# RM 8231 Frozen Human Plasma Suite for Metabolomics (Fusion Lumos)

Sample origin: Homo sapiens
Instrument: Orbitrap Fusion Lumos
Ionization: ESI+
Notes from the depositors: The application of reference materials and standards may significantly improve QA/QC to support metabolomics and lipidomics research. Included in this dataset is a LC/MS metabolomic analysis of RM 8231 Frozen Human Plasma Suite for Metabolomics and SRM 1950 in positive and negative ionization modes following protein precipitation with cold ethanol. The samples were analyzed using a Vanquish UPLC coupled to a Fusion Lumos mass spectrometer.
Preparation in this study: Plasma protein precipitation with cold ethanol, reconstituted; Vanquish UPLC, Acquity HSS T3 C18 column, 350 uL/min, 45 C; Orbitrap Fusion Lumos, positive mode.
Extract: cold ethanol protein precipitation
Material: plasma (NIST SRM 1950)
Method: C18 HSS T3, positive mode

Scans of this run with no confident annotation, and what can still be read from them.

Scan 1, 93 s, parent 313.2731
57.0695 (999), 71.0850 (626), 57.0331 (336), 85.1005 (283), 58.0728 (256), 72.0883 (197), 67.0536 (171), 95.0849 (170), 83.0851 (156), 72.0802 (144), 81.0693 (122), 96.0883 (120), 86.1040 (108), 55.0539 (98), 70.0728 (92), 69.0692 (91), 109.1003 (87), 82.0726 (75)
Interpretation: Likely the lipid MG 16:0 (C19H38O4, [M+H-H2O]+). (p = 0.90).
Fragment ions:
109.1003 C8H13+
95.0849 C7H11+
85.1005 C6H13+
83.0851 C6H11+
81.0693 C6H9+
71.0850 C5H11+
69.0692 C5H9+
67.0536 C5H7+
57.0695 C4H9+
57.0331 C3H5O+
55.0539 C4H7+

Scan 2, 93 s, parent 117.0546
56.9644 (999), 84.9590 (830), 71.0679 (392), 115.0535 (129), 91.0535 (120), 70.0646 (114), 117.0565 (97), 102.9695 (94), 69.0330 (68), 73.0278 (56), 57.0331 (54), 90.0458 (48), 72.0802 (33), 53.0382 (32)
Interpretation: By mass alone: 73.0278 C3H5O2+, 69.0330 C4H5O+, 57.0331 C3H5O+.

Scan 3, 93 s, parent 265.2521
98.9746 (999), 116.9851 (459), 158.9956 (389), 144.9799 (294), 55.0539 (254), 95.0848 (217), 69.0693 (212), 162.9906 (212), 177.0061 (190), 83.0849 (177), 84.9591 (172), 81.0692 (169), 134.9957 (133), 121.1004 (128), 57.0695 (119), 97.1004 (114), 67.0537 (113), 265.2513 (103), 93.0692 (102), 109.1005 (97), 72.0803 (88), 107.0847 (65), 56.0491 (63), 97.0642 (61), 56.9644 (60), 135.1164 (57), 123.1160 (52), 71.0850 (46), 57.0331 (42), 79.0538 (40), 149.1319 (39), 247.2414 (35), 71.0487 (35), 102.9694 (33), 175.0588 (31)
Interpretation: Ion formula C18H33O+; adduct and structure open. Some main peaks are unassigned, so the spectrum may be mixed.

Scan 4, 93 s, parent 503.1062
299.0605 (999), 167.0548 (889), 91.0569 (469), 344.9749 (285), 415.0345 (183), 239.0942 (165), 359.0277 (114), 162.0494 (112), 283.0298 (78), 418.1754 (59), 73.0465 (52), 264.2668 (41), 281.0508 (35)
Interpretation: Reads as siloxane background ion. (p = 0.95)

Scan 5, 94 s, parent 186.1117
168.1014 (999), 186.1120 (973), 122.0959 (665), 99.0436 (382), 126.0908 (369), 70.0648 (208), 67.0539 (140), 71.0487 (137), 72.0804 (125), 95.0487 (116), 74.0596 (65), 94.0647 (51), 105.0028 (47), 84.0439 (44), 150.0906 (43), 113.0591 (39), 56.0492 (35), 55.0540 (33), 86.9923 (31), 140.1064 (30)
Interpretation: Ion C9H16NO3+, likely [M+H]+ of C9H15NO3; structure open. (p = 0.86).
Fragment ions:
186.1120 C9H16NO3+ precursor
168.1014 C9H14NO2+
150.0906 C9H12NO+
126.0908 C7H12NO+
122.0959 C8H12N+
99.0436 C5H7O2+
95.0487 C6H7O+
94.0647 C6H8N+
84.0439 C4H6NO+
74.0596 C3H8NO+
72.0804 C4H10N+
71.0487 C4H7O+
70.0648 C4H8N+
67.0539 C5H7+

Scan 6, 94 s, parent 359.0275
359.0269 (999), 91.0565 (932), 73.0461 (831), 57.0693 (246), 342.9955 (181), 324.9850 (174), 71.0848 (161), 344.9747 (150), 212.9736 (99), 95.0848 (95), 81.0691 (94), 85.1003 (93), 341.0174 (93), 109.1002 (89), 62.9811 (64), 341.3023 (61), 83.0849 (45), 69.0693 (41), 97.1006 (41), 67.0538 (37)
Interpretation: By mass alone: 109.1002 C8H13+, 95.0848 C7H11+, 85.1003 C6H13+, 81.0691 C6H9+, 71.0848 C5H11+, 57.0693 C4H9+.

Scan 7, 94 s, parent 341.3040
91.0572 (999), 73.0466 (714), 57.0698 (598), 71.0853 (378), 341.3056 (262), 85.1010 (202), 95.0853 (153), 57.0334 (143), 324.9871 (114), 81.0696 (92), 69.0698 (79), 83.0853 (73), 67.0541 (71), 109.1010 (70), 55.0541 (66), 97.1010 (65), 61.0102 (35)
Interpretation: Ion formula C21H41O3+; adduct and structure open. Some main peaks are unassigned, so the spectrum may be mixed.

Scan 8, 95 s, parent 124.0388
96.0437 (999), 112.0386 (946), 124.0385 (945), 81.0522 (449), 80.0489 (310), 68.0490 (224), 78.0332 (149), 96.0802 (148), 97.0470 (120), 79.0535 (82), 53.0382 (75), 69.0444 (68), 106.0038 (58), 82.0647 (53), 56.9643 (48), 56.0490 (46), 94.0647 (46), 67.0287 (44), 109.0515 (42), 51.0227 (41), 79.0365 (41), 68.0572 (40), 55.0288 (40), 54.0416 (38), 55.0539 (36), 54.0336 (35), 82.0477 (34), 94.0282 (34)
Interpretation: Ion C6H6NO2+, likely [M+H]+ of C6H5NO2; structure open. (p = 0.81).
Fragment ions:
124.0385 C6H6NO2+ precursor
96.0437 C5H6NO+
80.0489 C5H6N+
78.0332 C5H4N+
68.0490 C4H6N+
53.0382 C4H5+
51.0227 C4H3+

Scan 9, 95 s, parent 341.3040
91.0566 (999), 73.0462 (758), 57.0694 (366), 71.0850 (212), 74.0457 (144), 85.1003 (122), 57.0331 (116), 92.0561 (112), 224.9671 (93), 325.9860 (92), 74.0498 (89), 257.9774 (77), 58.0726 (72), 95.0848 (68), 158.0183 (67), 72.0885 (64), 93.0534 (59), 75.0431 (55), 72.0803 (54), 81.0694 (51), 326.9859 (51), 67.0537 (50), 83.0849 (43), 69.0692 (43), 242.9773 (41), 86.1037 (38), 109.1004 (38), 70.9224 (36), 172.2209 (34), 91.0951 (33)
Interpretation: Ion formula C21H41O3+; adduct and structure open. This scan alone may not settle the call. Some main peaks are unassigned, so the spectrum may be mixed.

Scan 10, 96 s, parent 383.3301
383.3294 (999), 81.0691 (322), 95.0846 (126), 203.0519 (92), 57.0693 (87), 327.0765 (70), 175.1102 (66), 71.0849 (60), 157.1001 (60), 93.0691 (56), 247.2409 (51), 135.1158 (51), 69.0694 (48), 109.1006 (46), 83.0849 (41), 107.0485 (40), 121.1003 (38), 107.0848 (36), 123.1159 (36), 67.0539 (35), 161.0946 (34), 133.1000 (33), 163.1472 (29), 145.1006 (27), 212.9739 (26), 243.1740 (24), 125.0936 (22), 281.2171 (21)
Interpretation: Tentatively 3,5-cholestadien-7-one, CC(C)CCCC(C)C1CCC2C3C(=O)C=C4C=CCCC4(C)C3CCC12C or a related isomer (C27H42O, [M+H]+). Class: Steroids and steroid derivatives. (p = 0.51).
Fragment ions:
383.3294 C27H43O+ precursor
247.2409 C18H31+
175.1102 C12H15O+
163.1472 C12H19+
161.0946 C11H13O+
157.1001 C12H13+
145.1006 C11H13+
135.1158 C10H15+
133.1000 C10H13+
123.1159 C9H15+
121.1003 C9H13+
109.1006 C8H13+
107.0848 C8H11+
107.0485 C7H7O+
95.0846 C7H11+
93.0691 C7H9+
83.0849 C6H11+
81.0691 C6H9+
71.0849 C5H11+
69.0694 C5H9+
67.0539 C5H7+
57.0693 C4H9+
Chance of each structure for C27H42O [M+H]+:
3,5-cholestadien-7-one, CC(C)CCCC(C)C1CCC2C3C(=O)C=C4C=CCCC4(C)C3CCC12C 41%
CC(C)CCCC(C)C1CCC2C3=CC=C4CC(=O)CCC4(C)C3CCC21C 20%
CC(C)CCCC(C)C1CCC2C3=CC(=O)C4CC=CCC4(C)C3CCC21C 6%
other 33%

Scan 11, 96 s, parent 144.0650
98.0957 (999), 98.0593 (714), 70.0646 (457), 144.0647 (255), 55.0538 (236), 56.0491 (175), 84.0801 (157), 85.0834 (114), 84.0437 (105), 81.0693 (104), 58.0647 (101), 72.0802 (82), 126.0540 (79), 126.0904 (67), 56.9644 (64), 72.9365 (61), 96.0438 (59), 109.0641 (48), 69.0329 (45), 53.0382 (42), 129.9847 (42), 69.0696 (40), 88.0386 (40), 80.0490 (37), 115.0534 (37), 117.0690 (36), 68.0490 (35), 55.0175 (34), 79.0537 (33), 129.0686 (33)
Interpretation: Ion formula C6H10NO3+; adduct and structure open. (p = 0.95).
Fragment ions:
144.0647 C6H10NO3+ precursor
126.0540 C6H8NO2+
98.0593 C5H8NO+
96.0438 C5H6NO+
88.0386 C3H6NO2+
84.0437 C4H6NO+
72.0802 C4H10N+
70.0646 C4H8N+
69.0696 C5H9+
69.0329 C4H5O+
58.0647 C3H8N+
56.0491 C3H6N+
55.0538 C4H7+
53.0382 C4H5+

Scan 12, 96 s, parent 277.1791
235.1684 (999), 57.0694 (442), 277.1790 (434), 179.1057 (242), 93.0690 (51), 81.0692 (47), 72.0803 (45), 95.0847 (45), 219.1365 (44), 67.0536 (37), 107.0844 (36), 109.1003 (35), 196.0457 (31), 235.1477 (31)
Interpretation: Tentatively (2,6-ditert-butyl-4-formylphenyl) acetate, CC(=O)Oc1c(C(C)(C)C)cc(C=O)cc1C(C)(C)C or a related isomer (C17H24O3, [M+H]+). (p = 0.50).
Fragment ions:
277.1790 C17H25O3+ precursor
235.1684 C15H23O2+
219.1365 C14H19O2+
179.1057 C11H15O2+
95.0847 C7H11+
93.0690 C7H9+
81.0692 C6H9+
57.0694 C4H9+
Chance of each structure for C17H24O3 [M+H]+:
(2,6-ditert-butyl-4-formylphenyl) acetate, CC(=O)Oc1c(C(C)(C)C)cc(C=O)cc1C(C)(C)C 29%
(2,4-ditert-butyl-6-formylphenyl) acetate, CC(=O)Oc1c(C=O)cc(C(C)(C)C)cc1C(C)(C)C 5%
(3,6-ditert-butyl-2-formylphenyl) acetate, CC(=O)Oc1c(C(C)(C)C)ccc(C(C)(C)C)c1C=O 3%
CC(=O)OC=C1C=C(C(C)(C)C)C(=O)C(C(C)(C)C)=C1 3%
other 60%

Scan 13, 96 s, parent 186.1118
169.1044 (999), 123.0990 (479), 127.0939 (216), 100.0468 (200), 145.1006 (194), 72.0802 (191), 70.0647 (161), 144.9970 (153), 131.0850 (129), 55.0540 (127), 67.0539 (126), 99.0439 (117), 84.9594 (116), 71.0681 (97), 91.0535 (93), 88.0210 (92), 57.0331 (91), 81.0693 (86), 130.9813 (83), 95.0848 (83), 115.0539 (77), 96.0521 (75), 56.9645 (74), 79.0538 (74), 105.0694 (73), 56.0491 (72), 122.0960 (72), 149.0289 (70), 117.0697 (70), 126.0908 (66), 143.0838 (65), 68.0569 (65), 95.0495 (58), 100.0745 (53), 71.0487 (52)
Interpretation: Ion formula C9H16NO3+; adduct and structure open. This scan alone may not settle the call. Some main peaks are unassigned, so the spectrum may be mixed.

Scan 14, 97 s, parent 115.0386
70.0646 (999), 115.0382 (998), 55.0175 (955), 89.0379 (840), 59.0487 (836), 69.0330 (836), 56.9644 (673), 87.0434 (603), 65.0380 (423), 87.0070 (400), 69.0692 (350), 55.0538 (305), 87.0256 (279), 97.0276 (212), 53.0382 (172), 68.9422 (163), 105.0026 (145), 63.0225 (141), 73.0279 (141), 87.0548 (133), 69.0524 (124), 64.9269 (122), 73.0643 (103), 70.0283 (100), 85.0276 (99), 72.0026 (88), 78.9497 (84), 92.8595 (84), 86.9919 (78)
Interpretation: Neutral losses: CO to 87.0434, C2H4 to 87.0070, CH2O2 to 69.0330, C2H4O2 to 55.0175. By mass alone: 97.0276 C5H5O2+, 87.0434 C4H7O2+, 87.0070 C3H3O3+, 85.0276 C4H5O2+, 73.0279 C3H5O2+, 70.0283 C3H4NO+, 69.0330 C4H5O+, 65.0380 C5H5+, 63.0225 C5H3+, 59.0487 C3H7O+, 55.0538 C4H7+, 55.0175 C3H3O+, 53.0382 C4H5+.

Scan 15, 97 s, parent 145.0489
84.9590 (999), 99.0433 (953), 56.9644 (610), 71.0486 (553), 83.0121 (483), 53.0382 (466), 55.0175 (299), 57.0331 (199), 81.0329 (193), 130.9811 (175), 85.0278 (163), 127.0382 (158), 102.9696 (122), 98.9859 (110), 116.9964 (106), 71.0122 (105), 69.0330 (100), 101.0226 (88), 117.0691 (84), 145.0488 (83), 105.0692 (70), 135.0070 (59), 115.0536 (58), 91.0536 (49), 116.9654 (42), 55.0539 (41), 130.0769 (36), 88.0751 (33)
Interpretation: Ion formula C6H9O4+; adduct and structure open. (p = 0.99).
Fragment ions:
145.0488 C6H9O4+ precursor
127.0382 C6H7O3+
101.0226 C4H5O3+
99.0433 C5H7O2+
85.0278 C4H5O2+
83.0121 C4H3O2+
81.0329 C5H5O+
71.0486 C4H7O+
71.0122 C3H3O2+
69.0330 C4H5O+
57.0331 C3H5O+
55.0539 C4H7+
55.0175 C3H3O+
53.0382 C4H5+

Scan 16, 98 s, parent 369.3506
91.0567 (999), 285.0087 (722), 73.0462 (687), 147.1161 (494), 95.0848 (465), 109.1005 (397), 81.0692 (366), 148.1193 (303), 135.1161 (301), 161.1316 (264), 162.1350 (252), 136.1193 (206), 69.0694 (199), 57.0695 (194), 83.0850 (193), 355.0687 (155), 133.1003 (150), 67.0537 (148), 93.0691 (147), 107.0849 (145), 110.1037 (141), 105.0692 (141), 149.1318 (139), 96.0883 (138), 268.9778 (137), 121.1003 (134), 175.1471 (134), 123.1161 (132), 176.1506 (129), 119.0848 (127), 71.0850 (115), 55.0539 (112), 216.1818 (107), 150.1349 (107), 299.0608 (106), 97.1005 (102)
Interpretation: Ion formula C27H45+; adduct and structure open. Class: Steroids and steroid derivatives. This scan alone may not settle the call. (p = 0.98).
Fragment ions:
175.1471 C13H19+
161.1316 C12H17+
149.1318 C11H17+
147.1161 C11H15+
135.1161 C10H15+
133.1003 C10H13+
123.1161 C9H15+
121.1003 C9H13+
119.0848 C9H11+
109.1005 C8H13+
107.0849 C8H11+
105.0692 C8H9+
97.1005 C7H13+
95.0848 C7H11+
93.0691 C7H9+
83.0850 C6H11+
81.0692 C6H9+
71.0850 C5H11+
69.0694 C5H9+
67.0537 C5H7+
57.0695 C4H9+
55.0539 C4H7+
Chance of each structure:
Cholestan-3-One, CC(C)CCCC(C)C1CCC2C3CCC4CC(=O)CCC4(C)C3CCC12C as [M+H-H2O]+ 16%
5-beta-cholestan-3-beta,6-beta-diol, CC(C)CCCC(C)C1CCC2C3CC(O)C4CC(O)CCC4(C)C3CCC12C as [M+H-2H2O]+ 6%
5beta-cholestane-3alpha,7alpha-diol, CC(C)CCCC(C)C1CCC2C3C(O)CC4CC(O)CCC4(C)C3CCC12C as [M+H-2H2O]+ 6%
5alpha-Hydroxycholesterol, CC(C)CCCC(C)C1CCC2C3CCC4(O)CC(O)CCC4(C)C3CCC12C as [M+H-2H2O]+ 5%
CC(C)CCCC(C)C1CCC2C3CCC4CC(O)CC(O)C4(C)C3CCC12C as [M+H-2H2O]+ 5%
other 62%
